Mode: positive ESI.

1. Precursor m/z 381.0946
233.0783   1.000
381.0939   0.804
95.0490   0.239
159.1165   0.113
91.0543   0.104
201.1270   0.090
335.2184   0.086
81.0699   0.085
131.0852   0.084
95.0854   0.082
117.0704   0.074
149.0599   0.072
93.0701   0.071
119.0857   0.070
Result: By mass alone: 159.1165 C12H15+, 131.0852 C10H11+, 119.0857 C9H11+, 117.0704 C9H9+, 95.0854 C7H11+, 95.0490 C6H7O+, 93.0701 C7H9+, 91.0543 C7H7+, 81.0699 C6H9+. Formula candidates: C14H22O10P+ (95% of fragment height); C19H18NaO7+ (95% of fragment height). RT 4.9 min.

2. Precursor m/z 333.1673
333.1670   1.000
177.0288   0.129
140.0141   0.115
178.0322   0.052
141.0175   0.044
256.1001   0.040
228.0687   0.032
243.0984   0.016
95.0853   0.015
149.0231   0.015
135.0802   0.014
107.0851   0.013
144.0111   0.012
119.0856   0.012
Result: Best ion formula, uncertain: C17H26NaO5+. Another ion of the same compound would help confirm this. RT 4.8 min.

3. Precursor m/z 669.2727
169.1012   1.000 "C13H13+"
227.1432   0.751 "C16H19O+"
95.0492   0.413 "C6H7O+"
609.2543   0.339 "C30H41O13+"
669.2706   0.328 "C30H46NaO15+ precursor"
83.0492   0.299 "C5H7O+"
91.0543   0.272 "C7H7+"
129.0695   0.228 "C10H9+"
369.1676   0.227 "C20H26NaO5+"
79.0544   0.221 "C6H7+"
141.0700   0.212 "C11H9+"
143.0857   0.204 "C11H11+"
489.2086   0.193 "C24H34NaO9+"
185.1322   0.185 "C14H17+"
Result: C30H46NaO15+; most likely C30H46O15 as [M+Na]+. No structure assigned. Another ion of the same compound would help confirm this. RT 5.0 min.

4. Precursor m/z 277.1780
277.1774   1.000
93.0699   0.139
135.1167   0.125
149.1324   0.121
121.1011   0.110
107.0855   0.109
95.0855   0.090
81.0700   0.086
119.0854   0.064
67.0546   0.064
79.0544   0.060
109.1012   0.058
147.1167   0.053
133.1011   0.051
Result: By mass alone: 149.1324 C11H17+, 147.1167 C11H15+, 135.1167 C10H15+, 133.1011 C10H13+, 121.1011 C9H13+, 119.0854 C9H11+, 109.1012 C8H13+, 107.0855 C8H11+, 95.0855 C7H11+, 93.0699 C7H9+, 81.0700 C6H9+, 79.0544 C6H7+, 67.0546 C5H7+. RT 5.0 min.

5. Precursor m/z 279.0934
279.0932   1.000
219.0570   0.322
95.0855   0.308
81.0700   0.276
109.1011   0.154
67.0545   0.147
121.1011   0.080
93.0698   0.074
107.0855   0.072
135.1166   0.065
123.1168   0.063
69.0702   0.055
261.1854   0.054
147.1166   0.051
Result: The ion is C18H16OP+. RT 4.8 min.

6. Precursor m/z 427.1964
149.0597   1.000 "C9H9O2+"
59.0496   0.210 "C3H7O+"
105.0335   0.203 "C7H5O+"
163.0753   0.191 "C10H11O2+"
159.0653   0.154 "C7H11O4+"
193.0860   0.097 "C11H13O3+"
101.0233   0.088 "C4H5O3+"
145.0493   0.085 "C6H9O4+"
117.0910   0.046 "C6H13O2+"
89.0598   0.038
113.0597   0.037
95.0855   0.037
83.0857   0.036
125.0960   0.035
Result: Best ion formula, uncertain: C21H31O9+. Another ion of the same compound would help confirm this. RT 4.8 min.

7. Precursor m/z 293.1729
275.2003   1.000
293.1724   0.843 "C15H26NaO4+ precursor"
93.0698   0.603 "C7H9+"
123.0415   0.571 "C5H8NaO2+"
149.0960   0.523 "C10H13O+"
151.1116   0.422 "C10H15O+"
95.0855   0.392 "C7H11+"
107.0855   0.313 "C8H11+"
81.0700   0.309 "C6H9+"
95.0491   0.297 "C6H7O+"
119.0854   0.262 "C9H11+"
109.1012   0.239 "C8H13+"
67.0546   0.237 "C5H7+"
133.1010   0.231 "C10H13+"
Result: Best ion formula, uncertain: C15H26NaO4+. A better scan would help confirm this. RT 5.0 min.

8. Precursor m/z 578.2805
201.1272   1.000 "C14H17O+"
143.0854   0.947 "C11H11+"
95.0491   0.710 "C6H7O+"
159.1169   0.326 "C12H15+"
183.1166   0.274 "C14H15+"
131.0856   0.213 "C10H11+"
117.0698   0.206 "C9H9+"
261.1485   0.193 "C16H21O3+"
121.0646   0.136 "C8H9O+"
81.0700   0.133 "C6H9+"
157.1009   0.122 "C12H13+"
155.0856   0.111 "C12H11+"
147.0802   0.103 "C10H11O+"
91.0542   0.099 "C7H7+"
Result: C26H44NO13+; most likely C26H40O13 as [M+NH4]+. No structure assigned. RT 4.8 min.

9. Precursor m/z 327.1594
163.0753   1.000 "C10H11O2+"
137.0596   0.991 "C8H9O2+"
211.0753   0.764 "C14H11O2+"
167.0855   0.718 "C13H11+"
133.0648   0.542 "C9H9O+"
327.1580   0.411 "C20H23O4+ precursor"
193.0644   0.329 "C14H9O+"
165.0699   0.240 "C13H9+"
151.0757   0.192 "C9H11O2+"
131.0491   0.148 "C9H7O+"
135.0805   0.137 "C9H11O+"
152.0620   0.111 "C12H8+•"
113.0598   0.103 "C6H9O2+"
81.0701   0.103 "C6H9+"
Result: C20H23O4+; most likely C20H22O4 as [M+H]+. No structure assigned. RT 4.7 min.

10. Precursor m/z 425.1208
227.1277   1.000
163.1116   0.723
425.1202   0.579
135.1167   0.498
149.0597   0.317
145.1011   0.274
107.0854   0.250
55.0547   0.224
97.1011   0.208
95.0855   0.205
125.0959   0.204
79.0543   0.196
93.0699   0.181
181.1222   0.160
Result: Formula candidates: C16H26O11P+ (100% of fragment height); C21H22NaO8+ (100% of fragment height). Assuming C16H26O11P+: assigned ions: 227.1277 C12H19O4+, 181.1222 C11H17O2+, 163.1116 C11H15O+, 149.0597 C9H9O2+, 145.1011 C11H13+, 135.1167 C10H15+, 125.0959 C8H13O+, 107.0854 C8H11+, 97.1011 C7H13+, 95.0855 C7H11+, 93.0699 C7H9+, 79.0543 C6H7+, 55.0547 C4H7+. RT 4.9 min.

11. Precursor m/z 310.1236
166.9561   1.000 "C3H4O4PS+"
100.0215   0.486 "C4H6NS+"
118.0320   0.460 "C4H8NOS+"
116.0164   0.334 "C4H6NOS+"
71.0130   0.158
223.0192   0.055 "C7H12O4PS+"
292.1968   0.055
184.9668   0.045
82.9894   0.033
81.0700   0.029
57.0702   0.029
95.0856   0.026
67.0545   0.022
197.9978   0.021
Result: Best ion formula, uncertain: C12H25NO4PS+. RT 4.8 min.
Ranked candidates for C12H24NO4PS [M+H]+: CCCCOP(=O)(OCCCC)SC=CC(=O)NC (in silico): 0.13 | none of these: 0.87

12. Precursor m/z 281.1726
281.1724   1.000 "C14H26NaO4+ precursor"
93.0699   0.115 "C7H9+"
99.0805   0.100 "C6H11O+"
57.0704   0.091 "C4H9+"
71.0858   0.087 "C5H11+"
85.0649   0.083 "C5H9O+"
263.1657   0.078
95.0856   0.078 "C7H11+"
137.0962   0.073 "C9H13O+"
81.0700   0.065 "C6H9+"
263.2000   0.059
165.0900   0.045
107.0854   0.044 "C8H11+"
109.1012   0.042 "C8H13+"
Result: C14H26NaO4+; most likely C14H26O4 as [M+Na]+. No structure assigned. A better scan would help confirm this. RT 4.8 min.
Ranked candidates for C14H26O4 [M+Na]+: Tetradecanedioic acid, O=C(O)CCCCCCCCCCCCC(=O)O: 0.14 | none of these: 0.86

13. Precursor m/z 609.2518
143.0854   1.000 "C11H11+"
609.2498   0.734 "C28H42NaO13+ precursor"
227.1433   0.725 "C16H19O+"
549.2300   0.504 "C26H38NaO11+"
489.2089   0.448 "C24H34NaO9+"
169.1013   0.395 "C13H13+"
129.0700   0.363 "C10H9+"
105.0698   0.312 "C8H9+"
369.1665   0.299 "C20H26NaO5+"
117.0697   0.284 "C9H9+"
429.1879   0.223 "C22H30NaO7+"
309.1447   0.222
141.0702   0.212 "C11H9+"
131.0858   0.211 "C10H11+"
Result: C28H42NaO13+; most likely C28H42O13 as [M+Na]+. No structure assigned. RT 5.0 min.

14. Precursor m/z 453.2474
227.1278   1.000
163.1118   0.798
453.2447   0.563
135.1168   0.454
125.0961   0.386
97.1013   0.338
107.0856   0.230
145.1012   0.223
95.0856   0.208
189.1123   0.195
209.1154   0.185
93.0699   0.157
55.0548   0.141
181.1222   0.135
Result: Possibly a dimer of the ion at 227.1278. Formula candidates: C24H37O8+ (93% of fragment height). Assuming C24H37O8+: fragments: 227.1278 C12H19O4+, 189.1123 C9H17O4+, 181.1222 C11H17O2+, 163.1118 C11H15O+, 145.1012 C11H13+, 135.1168 C10H15+, 125.0961 C8H13O+, 107.0856 C8H11+, 97.1013 C7H13+, 95.0856 C7H11+, 93.0699 C7H9+, 55.0548 C4H7+. RT 5.0 min.

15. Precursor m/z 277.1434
93.0698   1.000 "C7H9+"
81.0700   0.967 "C6H9+"
135.1167   0.881 "C10H15+"
107.0855   0.831 "C8H11+"
121.1010   0.763 "C9H13+"
149.1326   0.720 "C11H17+"
277.1436   0.669 "C16H21O4+ precursor"
95.0855   0.661 "C7H11+"
195.1169   0.635 "C15H15+"
67.0545   0.599 "C5H7+"
213.1271   0.553 "C15H17O+"
79.0543   0.540 "C6H7+"
133.1010   0.446 "C10H13+"
259.2057   0.421
Result: Best ion formula, uncertain: C16H21O4+. RT 4.9 min.

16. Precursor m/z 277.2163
277.2160   1.000 "C18H29O2+ precursor"
125.0960   0.906 "C8H13O+"
93.0699   0.508 "C7H9+"
107.0855   0.482 "C8H11+"
149.1324   0.451 "C11H17+"
95.0855   0.422 "C7H11+"
121.1012   0.416 "C9H13+"
135.1167   0.397 "C10H15+"
81.0700   0.392 "C6H9+"
133.1011   0.276 "C10H13+"
109.1013   0.256 "C8H13+"
119.0855   0.255 "C9H11+"
69.0702   0.254 "C5H9+"
123.0804   0.234 "C8H11O+"
Result: The ion is C18H29O2+. A better scan would help confirm this. RT 5.1 min.

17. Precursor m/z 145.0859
71.0130   1.000 "C3H3O2+"
89.0233   0.571 "C3H5O3+"
122.0191   0.389
57.0703   0.389 "C4H9+"
117.0698   0.186
121.9661   0.184
105.0699   0.048
62.9294   0.035
97.0074   0.031
130.0773   0.028
91.0543   0.025
103.9557   0.023
Result: C7H13O3+; most likely C7H12O3 as [M+H]+. No structure assigned. RT 5.2 min.
Ranked candidates for C7H12O3 [M+H]+: butyl 3-oxopropanoate, CCCCOC(=O)CC=O: 0.18 | none of these: 0.82

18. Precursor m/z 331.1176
165.0546   1.000 "C9H9O3+"
149.0596   0.584 "C9H9O2+"
121.0285   0.464 "C7H5O2+"
105.0335   0.225 "C7H5O+"
113.0598   0.205 "C6H9O2+"
81.0699   0.198 "C6H9+"
331.1192   0.163 "C18H19O6+ precursor"
107.0855   0.162 "C8H11+"
111.0807   0.159 "C7H11O+"
313.1783   0.158
93.0699   0.152 "C7H9+"
85.0647   0.145 "C5H9O+"
161.0964   0.136 "C11H13O+"
313.2166   0.125
Result: Best ion formula, uncertain: C18H19O6+. RT 4.9 min.

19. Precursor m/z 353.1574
353.1562   1.000 "C16H26NaO7+ precursor"
107.0853   0.023 "C8H11+"
81.0698   0.023 "C6H9+"
149.0597   0.020 "C9H9O2+"
125.0959   0.019 "C8H13O+"
335.2198   0.018
95.0858   0.016 "C7H11+"
93.0697   0.015 "C7H9+"
195.1006   0.015 "C11H15O3+"
111.0807   0.015 "C7H11O+"
99.0801   0.015 "C6H11O+"
121.1010   0.014 "C9H13+"
209.1531   0.014 "C13H21O2+"
105.0696   0.014 "C8H9+"
Result: Best ion formula, uncertain: C16H26NaO7+. A better scan would help confirm this. RT 4.9 min.

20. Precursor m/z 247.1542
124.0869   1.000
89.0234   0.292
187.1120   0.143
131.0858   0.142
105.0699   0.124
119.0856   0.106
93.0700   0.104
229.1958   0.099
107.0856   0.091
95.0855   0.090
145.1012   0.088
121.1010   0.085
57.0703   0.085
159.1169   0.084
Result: Best ion formula, uncertain: C12H23O5+. A better scan would help confirm this. RT 5.1 min.

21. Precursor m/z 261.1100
261.1096   1.000 "C13H18NaO4+ precursor"
243.2107   0.414
163.1117   0.359 "C11H15O+"
121.1012   0.234 "C9H13+"
95.0855   0.232 "C7H11+"
81.0700   0.232 "C6H9+"
133.1012   0.211 "C10H13+"
69.0701   0.210 "C5H9+"
93.0699   0.203 "C7H9+"
147.1167   0.203 "C11H15+"
107.0856   0.172 "C8H11+"
159.1168   0.169 "C12H15+"
135.1167   0.161 "C10H15+"
145.1012   0.159 "C11H13+"
Result: C13H18NaO4+; most likely C13H18O4 as [M+Na]+. No structure assigned. RT 5.2 min.

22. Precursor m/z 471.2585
227.1278   1.000 "C12H19O4+"
97.1012   0.809 "C7H13+"
125.0961   0.807 "C8H13O+"
245.1384   0.583 "C12H21O5+"
163.1118   0.579 "C11H15O+"
121.1013   0.516 "C9H13+"
471.2593   0.488 "C24H39O9+ precursor"
189.1118   0.469 "C9H17O4+"
245.0697   0.469
181.1221   0.398 "C11H17O2+"
107.0854   0.328 "C8H11+"
135.1167   0.316 "C10H15+"
83.0857   0.285 "C6H11+"
191.1063   0.272 "C12H15O2+"
Result: C24H39O9+; most likely C24H38O9 as [M+H]+. No structure assigned. RT 4.7 min.

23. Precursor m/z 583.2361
143.0854   1.000 "C11H11+"
583.2349   0.539 "C26H40NaO13+ precursor"
201.1272   0.520 "C14H17O+"
95.0491   0.519 "C6H7O+"
523.2131   0.470 "C24H36NaO11+"
463.1926   0.375 "C22H32NaO9+"
117.0697   0.266 "C9H9+"
403.1726   0.262 "C20H28NaO7+"
343.1511   0.245 "C18H24NaO5+"
159.1169   0.245 "C12H15+"
131.0857   0.167 "C10H11+"
283.1293   0.163
183.1163   0.151 "C14H15+"
157.1012   0.140 "C12H13+"
Result: Best ion formula, uncertain: C26H40NaO13+. RT 4.8 min.

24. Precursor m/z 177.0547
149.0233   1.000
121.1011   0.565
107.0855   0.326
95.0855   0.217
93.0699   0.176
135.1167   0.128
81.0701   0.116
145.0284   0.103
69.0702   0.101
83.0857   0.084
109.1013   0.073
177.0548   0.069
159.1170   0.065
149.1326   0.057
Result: The ion is C10H9O3+. RT 5.0 min.

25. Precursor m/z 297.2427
81.0700   1.000 "C6H9+"
95.0855   0.914 "C7H11+"
279.2315   0.852 "C18H31O2+"
67.0546   0.645 "C5H7+"
109.1012   0.518 "C8H13+"
121.1011   0.489 "C9H13+"
135.1168   0.474 "C10H15+"
69.0702   0.445 "C5H9+"
93.0699   0.408 "C7H9+"
107.0855   0.395 "C8H11+"
97.1011   0.394 "C7H13+"
261.2213   0.377 "C18H29O+"
57.0704   0.370 "C4H9+"
83.0856   0.309 "C6H11+"
Result: Tentatively the lipid FA 18:1;O2 (C18H34O4, [M+H-H2O]+). RT 5.2 min.

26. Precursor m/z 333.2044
333.2038   1.000 "C20H29O4+ precursor"
149.0234   0.415 "C8H5O3+"
93.0699   0.155 "C7H9+"
223.0944   0.073
105.0337   0.067 "C7H5O+"
123.0419   0.064
111.0804   0.063 "C7H11O+"
189.0545   0.062 "C11H9O3+"
315.1952   0.048 "C20H27O3+"
229.1224   0.046 "C15H17O2+"
149.0595   0.045 "C9H9O2+"
83.0857   0.044 "C6H11+"
95.0857   0.043 "C7H11+"
81.0701   0.042 "C6H9+"
Result: Best ion formula, uncertain: C20H29O4+. A better scan would help confirm this. RT 5.1 min.

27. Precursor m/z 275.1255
275.1254   1.000 "C14H20NaO4+ precursor"
179.1067   0.633 "C11H15O2+"
147.1167   0.599 "C11H15+"
133.1010   0.362 "C10H13+"
105.0698   0.349 "C8H9+"
119.0854   0.287 "C9H11+"
257.1900   0.250
161.0962   0.232 "C11H13O+"
131.0855   0.217 "C10H11+"
159.1167   0.211 "C12H15+"
91.0543   0.207 "C7H7+"
189.1270   0.189 "C13H17O+"
71.0859   0.187 "C5H11+"
93.0699   0.180 "C7H9+"
Result: Best ion formula, uncertain: C14H20NaO4+. RT 4.8 min.

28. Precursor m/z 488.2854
227.1277   1.000 "C12H19O4+"
453.2488   0.250 "C24H37O8+"
245.1385   0.250 "C12H21O5+"
163.1118   0.242 "C11H15O+"
125.0960   0.175 "C8H13O+"
189.1121   0.171 "C9H17O4+"
135.1170   0.127 "C10H15+"
283.1537   0.111 "C15H23O5+"
97.1013   0.111 "C7H13+"
107.0856   0.068 "C8H11+"
181.1216   0.057 "C11H17O2+"
93.0698   0.054 "C7H9+"
145.1011   0.050 "C11H13+"
171.1010   0.046 "C9H15O3+"
Result: C24H42NO9+; most likely C24H38O9 as [M+NH4]+. No structure assigned. Another ion of the same compound would help confirm this. RT 5.1 min.

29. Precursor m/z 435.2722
435.2732   1.000 "C23H40NaO6+ precursor"
319.1882   0.269 "C17H28NaO4+"
95.0855   0.091 "C7H11+"
155.1065   0.083 "C9H15O2+"
206.0410   0.073
124.0870   0.053
377.2309   0.051
109.1014   0.044 "C8H13+"
204.0442   0.041
281.0892   0.039
119.0857   0.038 "C9H11+"
81.0700   0.032 "C6H9+"
361.2001   0.029
67.0547   0.027 "C5H7+"
Result: C23H40NaO6+; most likely C23H40O6 as [M+Na]+. No structure assigned. Another ion of the same compound would help confirm this. RT 4.9 min.

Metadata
MS platform: Q Exactive
Method: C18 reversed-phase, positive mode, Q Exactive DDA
Run type: blank
Study: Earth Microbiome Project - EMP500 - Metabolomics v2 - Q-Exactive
